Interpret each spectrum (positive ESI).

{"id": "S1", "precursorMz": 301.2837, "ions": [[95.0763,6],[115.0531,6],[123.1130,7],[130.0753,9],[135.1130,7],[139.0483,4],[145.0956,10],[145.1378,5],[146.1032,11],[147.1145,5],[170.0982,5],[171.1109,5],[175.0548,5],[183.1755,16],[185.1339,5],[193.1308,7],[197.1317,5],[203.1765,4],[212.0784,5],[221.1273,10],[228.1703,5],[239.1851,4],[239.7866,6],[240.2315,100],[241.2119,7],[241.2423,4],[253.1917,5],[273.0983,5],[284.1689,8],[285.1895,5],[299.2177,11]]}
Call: Tentatively lauramidopropyl dimethylamine oxide, CCCCCCCCCCCC(=O)NCCC[N+](C)(C)[O-] or a related isomer (C17H36N2O2, [M+H]+). This scan alone may not settle the call. Confidence 0.53. Elutes at 5.1 min.
Chance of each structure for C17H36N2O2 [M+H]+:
lauramidopropyl dimethylamine oxide, CCCCCCCCCCCC(=O)NCCC[N+](C)(C)[O-], p=0.53
something else, p=0.47

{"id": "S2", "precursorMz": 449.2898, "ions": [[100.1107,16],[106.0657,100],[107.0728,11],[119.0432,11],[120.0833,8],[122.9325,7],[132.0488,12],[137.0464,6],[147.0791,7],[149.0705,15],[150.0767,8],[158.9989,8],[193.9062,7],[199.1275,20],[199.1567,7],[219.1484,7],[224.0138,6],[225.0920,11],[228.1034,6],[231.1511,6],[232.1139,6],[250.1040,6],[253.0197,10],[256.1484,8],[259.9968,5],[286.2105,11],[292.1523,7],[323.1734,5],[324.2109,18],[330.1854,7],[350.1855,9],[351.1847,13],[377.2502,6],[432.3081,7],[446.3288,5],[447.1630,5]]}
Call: Likely O=C(Nc1ccc(Cc2ccc(NC(=O)NC3CCCCC3)cc2)cc1)NC1CCCCC1 (C27H36N4O2, [M+H]+). Likely class: Benzene and substituted derivatives. Confidence 0.72. Elutes at 5.7 min.
Chance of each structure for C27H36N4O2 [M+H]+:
O=C(Nc1ccc(Cc2ccc(NC(=O)NC3CCCCC3)cc2)cc1)NC1CCCCC1, p=0.72
something else, p=0.28

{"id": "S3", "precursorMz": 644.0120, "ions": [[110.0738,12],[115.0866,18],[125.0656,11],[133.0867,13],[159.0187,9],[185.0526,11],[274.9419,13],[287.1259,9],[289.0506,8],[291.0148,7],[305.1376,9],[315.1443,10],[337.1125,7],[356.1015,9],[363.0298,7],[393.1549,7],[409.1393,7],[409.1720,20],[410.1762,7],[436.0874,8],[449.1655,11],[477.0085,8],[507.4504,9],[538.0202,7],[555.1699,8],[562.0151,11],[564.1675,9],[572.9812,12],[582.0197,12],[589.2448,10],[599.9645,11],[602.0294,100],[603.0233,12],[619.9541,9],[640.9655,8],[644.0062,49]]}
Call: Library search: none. No formula scored well. Small ions: 133.0867 C6H13O3+, 115.0866 C5H11N2O+. Elutes at 5.3 min.

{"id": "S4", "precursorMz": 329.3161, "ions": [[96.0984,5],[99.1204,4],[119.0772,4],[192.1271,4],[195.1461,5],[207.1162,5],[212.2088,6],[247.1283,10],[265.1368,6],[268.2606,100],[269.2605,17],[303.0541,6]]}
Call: Tentative composition C19H41N2O2+. Another ion of the same compound would help confirm this. Much of the strong signal is not assigned to this ion. Elutes at 5.7 min.

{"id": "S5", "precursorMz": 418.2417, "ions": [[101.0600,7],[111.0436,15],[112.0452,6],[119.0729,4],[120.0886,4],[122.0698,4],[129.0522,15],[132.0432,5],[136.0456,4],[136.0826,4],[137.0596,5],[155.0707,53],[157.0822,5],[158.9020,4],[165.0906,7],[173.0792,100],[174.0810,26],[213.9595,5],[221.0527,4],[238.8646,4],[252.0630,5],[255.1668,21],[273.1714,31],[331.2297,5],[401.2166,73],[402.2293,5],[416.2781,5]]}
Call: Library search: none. No formula scored well. Losses from the precursor: NH3 to 401.2166. Elutes at 5.5 min.

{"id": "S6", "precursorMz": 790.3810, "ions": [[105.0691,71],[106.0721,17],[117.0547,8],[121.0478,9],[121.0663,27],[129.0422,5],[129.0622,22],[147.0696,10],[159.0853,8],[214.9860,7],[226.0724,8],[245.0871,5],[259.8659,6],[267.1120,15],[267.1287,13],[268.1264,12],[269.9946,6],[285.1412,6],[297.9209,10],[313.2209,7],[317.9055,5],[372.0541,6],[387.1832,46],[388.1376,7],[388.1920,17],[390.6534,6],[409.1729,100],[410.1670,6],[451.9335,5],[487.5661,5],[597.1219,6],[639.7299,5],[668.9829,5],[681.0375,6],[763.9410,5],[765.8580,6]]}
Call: Tentative composition C44H56NO12+. Another ion of the same compound would help confirm this. Confidence 0.77. Elutes at 5.0 min.

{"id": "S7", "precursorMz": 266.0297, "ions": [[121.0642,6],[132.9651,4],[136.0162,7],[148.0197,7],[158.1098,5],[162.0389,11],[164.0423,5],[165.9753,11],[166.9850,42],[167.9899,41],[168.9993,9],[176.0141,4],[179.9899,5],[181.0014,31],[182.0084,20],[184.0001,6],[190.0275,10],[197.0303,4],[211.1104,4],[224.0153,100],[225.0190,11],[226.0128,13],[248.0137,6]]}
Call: Tentative composition C12H12NO2S2+. This scan alone may not settle the call. Confidence 0.87. Elutes at 5.7 min.

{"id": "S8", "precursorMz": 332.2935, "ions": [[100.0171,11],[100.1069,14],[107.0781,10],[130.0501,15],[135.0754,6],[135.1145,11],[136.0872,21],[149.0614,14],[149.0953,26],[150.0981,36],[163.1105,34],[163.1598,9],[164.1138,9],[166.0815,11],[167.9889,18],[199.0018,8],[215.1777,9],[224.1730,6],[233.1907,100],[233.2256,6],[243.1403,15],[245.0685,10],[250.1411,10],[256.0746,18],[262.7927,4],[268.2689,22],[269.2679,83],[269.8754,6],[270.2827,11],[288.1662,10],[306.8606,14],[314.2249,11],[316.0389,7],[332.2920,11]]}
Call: Assigned ions: 233.2256 C17H29+, 233.1907 C16H25O+, 149.0953 C10H13O+. Tentative composition C22H38NO+. Much of the strong signal is not assigned to this ion. Elutes at 5.5 min.

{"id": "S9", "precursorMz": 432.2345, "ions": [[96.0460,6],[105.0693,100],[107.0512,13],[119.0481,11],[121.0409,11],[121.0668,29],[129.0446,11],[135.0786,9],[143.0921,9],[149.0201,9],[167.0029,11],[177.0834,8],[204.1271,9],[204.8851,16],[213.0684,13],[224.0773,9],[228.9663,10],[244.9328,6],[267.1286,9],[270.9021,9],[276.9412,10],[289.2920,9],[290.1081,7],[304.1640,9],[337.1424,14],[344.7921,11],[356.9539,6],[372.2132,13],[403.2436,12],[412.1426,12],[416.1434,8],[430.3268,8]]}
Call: Tentative composition C24H34NO6+. This scan alone may not settle the call. Much of the strong signal is not assigned to this ion. Elutes at 5.0 min.

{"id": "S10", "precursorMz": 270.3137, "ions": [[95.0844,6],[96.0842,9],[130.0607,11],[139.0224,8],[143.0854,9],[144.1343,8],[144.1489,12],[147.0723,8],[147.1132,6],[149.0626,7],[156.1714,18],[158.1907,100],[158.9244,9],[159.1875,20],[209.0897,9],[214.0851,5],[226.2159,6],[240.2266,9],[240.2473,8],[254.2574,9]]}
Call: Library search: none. No formula scored well. Elutes at 5.8 min.

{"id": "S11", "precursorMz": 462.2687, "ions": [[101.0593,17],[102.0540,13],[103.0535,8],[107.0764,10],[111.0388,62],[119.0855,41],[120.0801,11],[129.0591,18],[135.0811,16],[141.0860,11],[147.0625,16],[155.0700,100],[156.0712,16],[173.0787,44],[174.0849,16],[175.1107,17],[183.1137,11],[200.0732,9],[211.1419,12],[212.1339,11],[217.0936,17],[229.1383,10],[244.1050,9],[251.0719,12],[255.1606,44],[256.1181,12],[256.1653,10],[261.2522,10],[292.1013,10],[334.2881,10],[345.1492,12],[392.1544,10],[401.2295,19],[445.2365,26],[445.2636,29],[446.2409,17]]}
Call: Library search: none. No formula scored well. Small ions: 119.0855 C9H11+, 102.0540 C4H8NO2+. Elutes at 5.5 min.

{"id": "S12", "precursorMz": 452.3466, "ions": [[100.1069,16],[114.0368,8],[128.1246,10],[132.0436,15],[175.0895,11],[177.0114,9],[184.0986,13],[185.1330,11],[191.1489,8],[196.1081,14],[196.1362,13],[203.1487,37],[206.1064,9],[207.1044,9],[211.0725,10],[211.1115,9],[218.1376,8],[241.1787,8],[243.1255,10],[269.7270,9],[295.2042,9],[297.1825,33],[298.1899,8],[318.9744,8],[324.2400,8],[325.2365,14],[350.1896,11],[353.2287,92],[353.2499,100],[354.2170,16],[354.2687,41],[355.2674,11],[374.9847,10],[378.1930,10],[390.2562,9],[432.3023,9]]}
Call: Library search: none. Ranked ion formulas (unconfirmed): C25H46N3O4+, score 0.08. Elutes at 5.9 min.

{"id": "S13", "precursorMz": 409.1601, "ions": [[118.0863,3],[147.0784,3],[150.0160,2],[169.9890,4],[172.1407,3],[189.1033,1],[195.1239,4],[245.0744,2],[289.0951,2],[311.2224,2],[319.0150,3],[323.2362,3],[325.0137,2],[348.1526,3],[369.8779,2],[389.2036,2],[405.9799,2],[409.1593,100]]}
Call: Ion formula C22H26NaO6+; adduct and structure open. Another ion of the same compound would help confirm this. Elutes at 5.0 min.

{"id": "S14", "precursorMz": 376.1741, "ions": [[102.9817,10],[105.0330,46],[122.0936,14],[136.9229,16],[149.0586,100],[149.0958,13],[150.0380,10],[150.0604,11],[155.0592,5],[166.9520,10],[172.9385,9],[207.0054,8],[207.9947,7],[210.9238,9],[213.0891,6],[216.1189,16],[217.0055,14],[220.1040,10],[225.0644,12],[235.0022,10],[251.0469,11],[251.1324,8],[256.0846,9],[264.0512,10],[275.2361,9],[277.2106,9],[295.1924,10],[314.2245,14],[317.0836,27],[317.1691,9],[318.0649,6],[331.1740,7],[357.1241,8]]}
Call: Fragment formulas: 264.0512 C12H10NO6+, 149.0958 C10H13O+, 149.0586 C9H9O2+, 105.0330 C7H5O+. Tentatively Triethylene glycol dibenzoate, O=C(OCCOCCOCCOC(=O)c1ccccc1)c1ccccc1 or a related isomer (C20H22O6, [M+NH4]+). Confidence 0.58. Elutes at 5.7 min.
Chance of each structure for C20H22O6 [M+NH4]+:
Triethylene glycol dibenzoate, O=C(OCCOCCOCCOC(=O)c1ccccc1)c1ccccc1, p=0.43
something else, p=0.57

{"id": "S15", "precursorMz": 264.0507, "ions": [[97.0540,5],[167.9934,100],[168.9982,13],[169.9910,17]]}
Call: Ion C13H14NOS2+, likely [M+H]+ of C13H13NOS2; structure open. This scan alone may not settle the call. Confidence 0.71. Elutes at 5.6 min.
Chance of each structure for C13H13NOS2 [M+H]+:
2-(1,3-benzothiazol-2-ylsulfanyl)cyclohexan-1-one, O=C1CCCCC1Sc1nc2ccccc2s1, p=0.29
something else, p=0.71

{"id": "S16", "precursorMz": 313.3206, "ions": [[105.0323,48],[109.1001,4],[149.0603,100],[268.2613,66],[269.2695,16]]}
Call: Tentative composition C19H41N2O+. Elutes at 5.6 min.

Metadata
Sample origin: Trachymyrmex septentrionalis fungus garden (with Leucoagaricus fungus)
Mass spectrometer: maXis
Study design: Fungus gardens of the ant Trachymyrmex septentrionalis were collected from colonies at several sites and extracted with dichloromethane-methanol. The study is a survey of fungus garden chemistry by LC-MS/MS, with solvent blanks and standard mixes as controls.
Extract: dichloromethane-methanol 2:1
Health: healthy
Latitude and longitude as deposited: 34.39 N, 79.00 W
Material: fungus garden
Method: UPLC C18 reversed phase, maXis Q-TOF, ESI positive
Setting: North Carolina (colony collection site)
Study: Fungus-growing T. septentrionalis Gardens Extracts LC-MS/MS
Keywords: Trachymyrmex septentrionalis
